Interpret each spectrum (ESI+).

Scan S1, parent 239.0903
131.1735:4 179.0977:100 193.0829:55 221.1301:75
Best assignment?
Tentative composition C12H15O5+. A better scan would help confirm this. Much of the strong signal is not assigned to this ion. Eluted at 10.4 min.

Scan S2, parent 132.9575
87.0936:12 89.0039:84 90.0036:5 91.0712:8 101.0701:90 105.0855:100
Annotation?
Likely inorganic or metal-containing ion. A better scan would help confirm this. Estimated probability 0.74. Eluted at 10.4 min.

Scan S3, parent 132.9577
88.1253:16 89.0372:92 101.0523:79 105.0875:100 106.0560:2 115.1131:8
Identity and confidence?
Likely inorganic or metal-containing ion. A better scan would help confirm this. Estimated probability 0.75. Eluted at 10.4 min.

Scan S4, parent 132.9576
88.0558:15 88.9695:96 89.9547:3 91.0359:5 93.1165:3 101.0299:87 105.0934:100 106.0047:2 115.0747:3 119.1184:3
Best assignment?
Likely inorganic or metal-containing ion. A better scan would help confirm this. Estimated probability 0.75. Eluted at 10.4 min.

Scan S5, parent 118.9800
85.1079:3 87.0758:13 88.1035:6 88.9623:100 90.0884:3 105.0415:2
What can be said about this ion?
Likely inorganic or metal-containing ion. A better scan would help confirm this. Estimated probability 0.78. Eluted at 10.5 min.

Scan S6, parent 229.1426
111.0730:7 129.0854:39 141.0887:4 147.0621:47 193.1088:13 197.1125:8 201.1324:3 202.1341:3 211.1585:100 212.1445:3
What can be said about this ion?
Tentative composition C12H21O4+. A better scan would help confirm this. Much of the strong signal is not assigned to this ion. Eluted at 10.4 min.

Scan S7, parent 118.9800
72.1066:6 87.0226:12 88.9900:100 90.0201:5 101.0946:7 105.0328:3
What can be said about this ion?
Likely inorganic or metal-containing ion. A better scan would help confirm this. Estimated probability 0.78. Eluted at 10.5 min.

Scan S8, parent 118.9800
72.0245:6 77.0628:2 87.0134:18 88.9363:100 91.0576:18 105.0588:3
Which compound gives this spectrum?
Likely inorganic or metal-containing ion. A better scan would help confirm this. Estimated probability 0.78. Eluted at 10.5 min.

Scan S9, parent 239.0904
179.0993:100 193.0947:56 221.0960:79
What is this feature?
Tentative composition C12H15O5+. A better scan would help confirm this. Much of the strong signal is not assigned to this ion. Eluted at 10.4 min.

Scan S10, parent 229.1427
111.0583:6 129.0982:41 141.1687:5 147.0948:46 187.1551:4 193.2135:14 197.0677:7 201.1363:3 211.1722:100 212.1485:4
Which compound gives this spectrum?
Tentative composition C12H21O4+. A better scan would help confirm this. Much of the strong signal is not assigned to this ion. Eluted at 10.4 min.

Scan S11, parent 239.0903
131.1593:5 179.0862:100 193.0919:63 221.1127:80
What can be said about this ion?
Tentative composition C12H15O5+. A better scan would help confirm this. Much of the strong signal is not assigned to this ion. Eluted at 10.4 min.

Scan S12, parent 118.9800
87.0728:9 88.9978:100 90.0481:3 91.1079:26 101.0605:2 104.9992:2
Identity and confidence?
Likely inorganic or metal-containing ion. A better scan would help confirm this. Estimated probability 0.78. Eluted at 10.4 min.

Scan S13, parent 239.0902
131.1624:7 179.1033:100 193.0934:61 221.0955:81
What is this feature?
Tentative composition C12H15O5+. A better scan would help confirm this. Much of the strong signal is not assigned to this ion. Eluted at 10.4 min.

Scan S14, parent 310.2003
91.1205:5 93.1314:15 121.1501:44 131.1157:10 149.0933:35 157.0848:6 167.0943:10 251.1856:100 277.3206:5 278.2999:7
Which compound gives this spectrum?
Tentative composition C15H29NNaO4+. This ion alone may not settle the call. Estimated probability 0.68. Eluted at 10.4 min.
Peak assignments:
  149.0933 C8H14NaO+

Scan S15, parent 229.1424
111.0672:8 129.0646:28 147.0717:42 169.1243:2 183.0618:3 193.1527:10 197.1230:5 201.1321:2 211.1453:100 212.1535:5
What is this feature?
Tentative composition C12H21O4+. A better scan would help confirm this. Much of the strong signal is not assigned to this ion. Eluted at 10.5 min.

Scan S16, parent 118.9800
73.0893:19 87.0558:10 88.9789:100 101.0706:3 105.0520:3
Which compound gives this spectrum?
Likely inorganic or metal-containing ion. A better scan would help confirm this. Estimated probability 0.78. Eluted at 10.5 min.

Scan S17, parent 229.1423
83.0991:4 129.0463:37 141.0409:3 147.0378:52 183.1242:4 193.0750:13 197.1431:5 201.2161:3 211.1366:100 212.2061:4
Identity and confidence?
Tentative composition C12H21O4+. A better scan would help confirm this. Much of the strong signal is not assigned to this ion. Eluted at 10.5 min.

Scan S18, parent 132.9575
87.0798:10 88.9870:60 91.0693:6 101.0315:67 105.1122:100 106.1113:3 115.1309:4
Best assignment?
Likely inorganic or metal-containing ion. A better scan would help confirm this. Estimated probability 0.74. Eluted at 10.5 min.

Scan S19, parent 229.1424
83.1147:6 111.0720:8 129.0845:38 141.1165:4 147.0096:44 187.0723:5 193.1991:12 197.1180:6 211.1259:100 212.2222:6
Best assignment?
Tentative composition C12H21O4+. A better scan would help confirm this. Much of the strong signal is not assigned to this ion. Eluted at 10.4 min.

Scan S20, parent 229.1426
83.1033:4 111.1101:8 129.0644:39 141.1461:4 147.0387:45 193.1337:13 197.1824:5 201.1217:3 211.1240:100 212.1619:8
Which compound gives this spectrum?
Tentative composition C12H21O4+. A better scan would help confirm this. Much of the strong signal is not assigned to this ion. Eluted at 10.4 min.

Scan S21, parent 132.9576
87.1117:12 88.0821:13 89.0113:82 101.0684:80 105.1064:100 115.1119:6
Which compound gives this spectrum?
Likely inorganic or metal-containing ion. A better scan would help confirm this. Estimated probability 0.69. Eluted at 10.4 min.

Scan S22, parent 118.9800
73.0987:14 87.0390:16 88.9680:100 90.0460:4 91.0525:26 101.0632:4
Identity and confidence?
Likely inorganic or metal-containing ion. A better scan would help confirm this. Estimated probability 0.78. Eluted at 10.4 min.

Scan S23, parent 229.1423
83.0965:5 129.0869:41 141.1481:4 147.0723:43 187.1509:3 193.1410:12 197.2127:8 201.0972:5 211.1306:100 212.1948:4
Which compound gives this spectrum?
Tentative composition C12H21O4+. A better scan would help confirm this. Eluted at 10.5 min.

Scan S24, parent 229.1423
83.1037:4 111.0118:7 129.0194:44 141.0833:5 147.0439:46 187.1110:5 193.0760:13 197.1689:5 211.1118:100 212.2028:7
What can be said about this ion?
Tentative composition C12H21O4+. A better scan would help confirm this. Much of the strong signal is not assigned to this ion. Eluted at 10.5 min.

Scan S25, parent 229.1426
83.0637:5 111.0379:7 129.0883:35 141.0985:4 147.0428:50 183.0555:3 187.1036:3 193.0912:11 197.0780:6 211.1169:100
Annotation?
Tentative composition C12H21O4+. A better scan would help confirm this. Much of the strong signal is not assigned to this ion. Eluted at 10.4 min.

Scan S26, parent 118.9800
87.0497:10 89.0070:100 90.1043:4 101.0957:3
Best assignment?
Likely inorganic or metal-containing ion. A better scan would help confirm this. Estimated probability 0.78. Eluted at 10.4 min.

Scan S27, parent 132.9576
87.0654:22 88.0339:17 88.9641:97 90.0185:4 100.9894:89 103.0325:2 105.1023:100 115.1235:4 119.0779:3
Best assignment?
Likely inorganic or metal-containing ion. A better scan would help confirm this. Estimated probability 0.72. Eluted at 10.4 min.

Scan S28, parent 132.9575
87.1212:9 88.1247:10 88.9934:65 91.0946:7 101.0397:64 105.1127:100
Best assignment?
Likely inorganic or metal-containing ion. A better scan would help confirm this. Estimated probability 0.66. Eluted at 10.5 min.

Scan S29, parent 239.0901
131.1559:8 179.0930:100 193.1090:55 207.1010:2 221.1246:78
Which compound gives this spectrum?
Tentative composition C12H15O5+. A better scan would help confirm this. Much of the strong signal is not assigned to this ion. Eluted at 10.5 min.

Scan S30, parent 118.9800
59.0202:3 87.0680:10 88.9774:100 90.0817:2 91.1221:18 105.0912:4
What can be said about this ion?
Likely inorganic or metal-containing ion. A better scan would help confirm this. Estimated probability 0.78. Eluted at 10.4 min.

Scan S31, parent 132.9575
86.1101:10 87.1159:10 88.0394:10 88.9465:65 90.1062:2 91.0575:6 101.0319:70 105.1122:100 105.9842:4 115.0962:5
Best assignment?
Likely inorganic or metal-containing ion. A better scan would help confirm this. Estimated probability 0.68. Eluted at 10.5 min.

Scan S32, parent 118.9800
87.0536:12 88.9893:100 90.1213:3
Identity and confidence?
Likely inorganic or metal-containing ion. A better scan would help confirm this. Estimated probability 0.78. Eluted at 10.5 min.

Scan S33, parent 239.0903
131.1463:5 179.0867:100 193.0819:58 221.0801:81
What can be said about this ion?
Tentative composition C12H15O5+. A better scan would help confirm this. Eluted at 10.4 min.

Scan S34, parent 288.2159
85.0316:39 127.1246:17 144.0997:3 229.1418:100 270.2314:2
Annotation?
Tentative composition C15H30NO4+. A better scan would help confirm this. Estimated probability 0.73. Eluted at 10.4 min.
Peak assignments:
  229.1418 C12H21O4+

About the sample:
Species: Homo sapiens
MS platform: LTQ Orbitrap Velos (Thermo Scientific)
Material: maternal plasma
Data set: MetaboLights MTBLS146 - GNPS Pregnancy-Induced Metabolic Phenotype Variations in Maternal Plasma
